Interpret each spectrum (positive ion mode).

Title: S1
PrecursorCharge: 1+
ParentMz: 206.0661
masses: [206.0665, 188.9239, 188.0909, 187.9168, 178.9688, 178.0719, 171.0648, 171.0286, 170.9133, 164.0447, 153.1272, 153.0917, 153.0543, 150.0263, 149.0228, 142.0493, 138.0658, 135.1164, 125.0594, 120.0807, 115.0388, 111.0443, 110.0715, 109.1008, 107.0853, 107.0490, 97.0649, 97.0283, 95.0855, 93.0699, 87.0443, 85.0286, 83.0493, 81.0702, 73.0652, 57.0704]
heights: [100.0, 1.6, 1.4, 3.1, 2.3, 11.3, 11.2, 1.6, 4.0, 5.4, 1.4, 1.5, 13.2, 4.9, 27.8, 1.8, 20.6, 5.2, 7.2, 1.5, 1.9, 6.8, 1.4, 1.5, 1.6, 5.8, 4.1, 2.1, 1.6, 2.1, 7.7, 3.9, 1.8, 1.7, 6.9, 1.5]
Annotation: Mass differences fit CO to 178.0719. Ion formula probably C7H12NO6+. This scan alone may not settle the call. tR 141 s.

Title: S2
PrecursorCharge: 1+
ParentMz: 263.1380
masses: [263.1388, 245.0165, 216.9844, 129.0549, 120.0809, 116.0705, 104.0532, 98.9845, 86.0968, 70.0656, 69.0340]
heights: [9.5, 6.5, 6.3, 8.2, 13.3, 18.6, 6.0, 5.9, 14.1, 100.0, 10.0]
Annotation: [M+H]+ of C14H18N2O3; a weak lead is Prolylyphenylalanine, O=C(O)C(Cc1ccccc1)NC(=O)C1CCCN1 or something close to it. Class: Carboxylic acids and derivatives. tR 145 s.
Structure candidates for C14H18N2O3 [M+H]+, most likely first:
0.54 Prolylyphenylalanine, O=C(O)C(Cc1ccccc1)NC(=O)C1CCCN1
0.46 something else

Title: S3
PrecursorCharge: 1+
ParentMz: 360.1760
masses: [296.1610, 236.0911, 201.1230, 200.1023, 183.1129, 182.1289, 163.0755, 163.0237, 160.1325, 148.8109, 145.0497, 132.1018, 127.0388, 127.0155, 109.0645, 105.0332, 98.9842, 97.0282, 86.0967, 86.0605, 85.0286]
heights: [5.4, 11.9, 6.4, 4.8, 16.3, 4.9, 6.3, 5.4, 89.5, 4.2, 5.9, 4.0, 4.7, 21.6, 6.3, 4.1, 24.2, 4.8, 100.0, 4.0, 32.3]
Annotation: Low-mass fragments fit 109.0645 C7H9O+, 86.0967 C5H12N+, 85.0286 C4H5O2+. Commonly read as 86.0967 (leucine or isoleucine immonium), though other structures fit. Formula: undetermined. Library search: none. tR 152 s.

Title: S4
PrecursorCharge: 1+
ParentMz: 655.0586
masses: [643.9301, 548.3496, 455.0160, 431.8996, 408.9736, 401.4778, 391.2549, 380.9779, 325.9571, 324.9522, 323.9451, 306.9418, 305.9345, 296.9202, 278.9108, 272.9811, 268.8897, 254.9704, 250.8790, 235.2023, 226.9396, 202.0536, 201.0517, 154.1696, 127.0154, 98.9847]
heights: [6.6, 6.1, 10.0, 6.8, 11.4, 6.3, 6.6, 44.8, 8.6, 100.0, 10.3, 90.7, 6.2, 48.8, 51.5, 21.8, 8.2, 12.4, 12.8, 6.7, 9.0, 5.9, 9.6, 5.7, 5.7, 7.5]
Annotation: Reads as inorganic or metal-containing ion. tR 154 s.

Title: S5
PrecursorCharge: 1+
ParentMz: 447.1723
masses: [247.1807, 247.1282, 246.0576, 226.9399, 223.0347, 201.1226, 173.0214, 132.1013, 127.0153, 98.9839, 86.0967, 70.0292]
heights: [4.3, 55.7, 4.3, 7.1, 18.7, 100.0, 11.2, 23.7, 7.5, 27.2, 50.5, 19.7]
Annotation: Low-mass fragments fit 86.0967 C5H12N+, 70.0292 C3H4NO+. Commonly read as 86.0967 (leucine or isoleucine immonium), though other structures fit. Ranked ion formulas (unconfirmed): C20H28N2NaO8+ 0.43. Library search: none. tR 164 s.

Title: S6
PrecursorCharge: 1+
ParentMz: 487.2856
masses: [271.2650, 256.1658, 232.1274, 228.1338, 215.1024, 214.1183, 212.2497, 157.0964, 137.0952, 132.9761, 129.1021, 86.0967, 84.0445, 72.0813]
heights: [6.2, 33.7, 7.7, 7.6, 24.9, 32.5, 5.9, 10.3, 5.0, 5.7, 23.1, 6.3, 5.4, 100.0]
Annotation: Ion formula probably C21H39N6O7+. tR 178 s.

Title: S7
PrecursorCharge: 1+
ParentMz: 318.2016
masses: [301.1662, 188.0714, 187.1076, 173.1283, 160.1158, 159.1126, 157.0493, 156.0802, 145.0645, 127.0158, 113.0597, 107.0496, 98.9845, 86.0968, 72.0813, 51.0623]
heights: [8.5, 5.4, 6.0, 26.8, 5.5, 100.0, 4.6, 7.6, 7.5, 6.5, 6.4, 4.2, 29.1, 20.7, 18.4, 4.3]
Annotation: Ion C14H28N3O5+, likely [M+H]+ of C14H27N3O5; structure open. This scan alone may not settle the call. tR 179 s.

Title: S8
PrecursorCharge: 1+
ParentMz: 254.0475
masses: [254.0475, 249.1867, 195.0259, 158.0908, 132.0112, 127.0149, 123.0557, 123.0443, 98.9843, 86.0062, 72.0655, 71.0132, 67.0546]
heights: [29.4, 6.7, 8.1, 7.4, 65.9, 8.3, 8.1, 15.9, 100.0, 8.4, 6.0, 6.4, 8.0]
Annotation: Low-mass fragments fit 123.0443 C7H7O2+, 71.0132 C3H3O2+, 67.0546 C5H7+. Formula: undetermined. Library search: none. tR 179 s.

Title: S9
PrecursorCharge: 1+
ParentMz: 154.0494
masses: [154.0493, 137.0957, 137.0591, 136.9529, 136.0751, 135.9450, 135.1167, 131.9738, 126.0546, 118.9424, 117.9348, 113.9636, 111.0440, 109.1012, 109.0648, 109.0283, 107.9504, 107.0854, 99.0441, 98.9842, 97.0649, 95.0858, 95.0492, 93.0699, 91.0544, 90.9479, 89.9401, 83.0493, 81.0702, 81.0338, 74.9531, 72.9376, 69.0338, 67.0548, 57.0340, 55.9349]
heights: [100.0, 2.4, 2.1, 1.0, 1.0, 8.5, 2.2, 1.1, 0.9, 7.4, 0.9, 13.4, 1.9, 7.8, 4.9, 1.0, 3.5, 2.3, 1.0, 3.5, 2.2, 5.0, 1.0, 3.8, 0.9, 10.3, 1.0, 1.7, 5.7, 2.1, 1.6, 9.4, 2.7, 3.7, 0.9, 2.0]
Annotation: Mass differences fit HNCO to 111.0440. Ion formula probably C7H8NO3+. tR 182 s.

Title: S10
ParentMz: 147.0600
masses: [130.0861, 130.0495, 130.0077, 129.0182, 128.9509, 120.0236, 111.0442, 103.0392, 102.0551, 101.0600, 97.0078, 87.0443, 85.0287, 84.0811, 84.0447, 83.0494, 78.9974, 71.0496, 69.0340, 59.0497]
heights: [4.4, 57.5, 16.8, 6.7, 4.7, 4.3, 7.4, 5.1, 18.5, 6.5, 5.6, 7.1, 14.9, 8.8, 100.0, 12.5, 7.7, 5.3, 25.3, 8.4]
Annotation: Low-mass fragments fit 84.0447 C4H6NO+, 83.0494 C5H7O+, 69.0340 C4H5O+. Commonly read as 84.0447 (glutamate or glutamine fragment), though other structures fit. Formula: undetermined. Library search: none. tR 183 s.

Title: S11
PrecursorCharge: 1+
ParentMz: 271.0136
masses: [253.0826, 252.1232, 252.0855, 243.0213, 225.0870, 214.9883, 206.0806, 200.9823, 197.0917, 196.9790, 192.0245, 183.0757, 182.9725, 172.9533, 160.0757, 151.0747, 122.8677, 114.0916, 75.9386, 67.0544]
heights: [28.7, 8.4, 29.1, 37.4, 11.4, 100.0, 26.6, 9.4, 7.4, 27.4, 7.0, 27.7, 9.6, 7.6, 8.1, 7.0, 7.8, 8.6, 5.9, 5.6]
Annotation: Low-mass fragments fit 67.0544 C5H7+. Formula: undetermined. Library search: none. tR 183 s.

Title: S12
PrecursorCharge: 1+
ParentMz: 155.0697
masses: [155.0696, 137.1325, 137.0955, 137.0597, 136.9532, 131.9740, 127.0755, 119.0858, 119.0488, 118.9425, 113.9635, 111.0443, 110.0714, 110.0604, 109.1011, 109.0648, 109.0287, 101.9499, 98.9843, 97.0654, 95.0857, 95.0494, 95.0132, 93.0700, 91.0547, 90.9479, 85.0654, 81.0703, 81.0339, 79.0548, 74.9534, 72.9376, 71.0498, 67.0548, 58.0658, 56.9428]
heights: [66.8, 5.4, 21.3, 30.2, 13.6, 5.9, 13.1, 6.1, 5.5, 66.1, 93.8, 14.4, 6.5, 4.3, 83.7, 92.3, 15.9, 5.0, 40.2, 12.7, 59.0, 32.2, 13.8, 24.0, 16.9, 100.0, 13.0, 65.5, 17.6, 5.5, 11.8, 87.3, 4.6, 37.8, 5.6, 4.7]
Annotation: Mass differences fit H2O to 137.0597, CH2O2 to 109.0648, C2H4O2 to 95.0494, C2H2O3 to 81.0703. Ion formula C8H11O3+; adduct and structure open. This scan alone may not settle the call. tR 185 s.

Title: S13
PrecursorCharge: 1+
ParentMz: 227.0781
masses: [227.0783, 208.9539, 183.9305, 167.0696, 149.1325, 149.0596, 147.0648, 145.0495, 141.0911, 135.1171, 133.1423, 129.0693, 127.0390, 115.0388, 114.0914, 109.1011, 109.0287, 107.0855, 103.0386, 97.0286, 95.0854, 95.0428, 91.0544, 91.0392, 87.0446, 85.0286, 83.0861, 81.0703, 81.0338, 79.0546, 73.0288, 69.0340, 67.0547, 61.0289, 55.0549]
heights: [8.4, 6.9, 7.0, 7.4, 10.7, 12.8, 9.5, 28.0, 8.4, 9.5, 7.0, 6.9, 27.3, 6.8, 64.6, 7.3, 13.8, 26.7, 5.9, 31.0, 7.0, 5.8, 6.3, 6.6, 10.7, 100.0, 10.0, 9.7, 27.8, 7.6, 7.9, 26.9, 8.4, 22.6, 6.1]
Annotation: Low-mass fragments fit 114.0914 C6H12NO+, 97.0286 C5H5O2+, 85.0286 C4H5O2+. Ranked ion formulas (unconfirmed): C6H16N2O5P+ 0.27. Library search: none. tR 190 s.

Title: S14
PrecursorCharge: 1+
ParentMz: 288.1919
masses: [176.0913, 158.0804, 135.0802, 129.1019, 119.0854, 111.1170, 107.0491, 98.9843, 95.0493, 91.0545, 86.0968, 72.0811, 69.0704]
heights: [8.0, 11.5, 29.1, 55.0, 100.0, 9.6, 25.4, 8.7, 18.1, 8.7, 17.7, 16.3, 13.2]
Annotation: Ion formula probably C13H26N3O4+. tR 192 s.

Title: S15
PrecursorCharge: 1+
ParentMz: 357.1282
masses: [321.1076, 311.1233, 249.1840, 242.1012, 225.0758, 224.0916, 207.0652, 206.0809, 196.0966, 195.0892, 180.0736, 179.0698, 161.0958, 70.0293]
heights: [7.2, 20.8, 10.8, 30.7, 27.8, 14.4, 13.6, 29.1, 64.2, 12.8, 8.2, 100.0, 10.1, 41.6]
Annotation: Mass differences fit CH2O2 to 311.1233. Ion formula probably C15H21N2O8+. tR 195 s.

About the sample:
Organisms in the study include: Bacteria, Fungi
Mass spectrometer: Q Exactive Plus
Study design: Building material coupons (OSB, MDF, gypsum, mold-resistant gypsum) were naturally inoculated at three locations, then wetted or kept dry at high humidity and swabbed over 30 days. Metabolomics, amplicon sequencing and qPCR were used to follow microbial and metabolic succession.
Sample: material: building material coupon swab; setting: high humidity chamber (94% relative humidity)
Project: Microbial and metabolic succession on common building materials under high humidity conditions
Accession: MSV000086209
